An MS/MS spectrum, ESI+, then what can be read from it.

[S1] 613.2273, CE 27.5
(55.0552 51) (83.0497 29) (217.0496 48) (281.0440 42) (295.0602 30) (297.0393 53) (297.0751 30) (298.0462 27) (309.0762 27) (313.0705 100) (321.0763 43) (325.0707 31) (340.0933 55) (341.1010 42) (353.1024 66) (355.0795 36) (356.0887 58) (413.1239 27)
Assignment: Ion formula probably C32H37O12+. Confidence 0.60.
Peaks: 413.1239 C22H21O8+; 356.0887 C19H16O7+•; 353.1024 C20H17O6+; 325.0707 C18H13O6+; 321.0763 C19H13O5+; 313.0705 C17H13O6+; 309.0762 C18H13O5+; 297.0393 C16H9O6+; 295.0602 C17H11O5+; 281.0440 C16H9O5+; 217.0496 C12H9O4+; 83.0497 C5H7O+; 55.0552 C4H7+

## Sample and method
Study organism: Schisandra chinensis
Acquired on: Q Exactive
Title: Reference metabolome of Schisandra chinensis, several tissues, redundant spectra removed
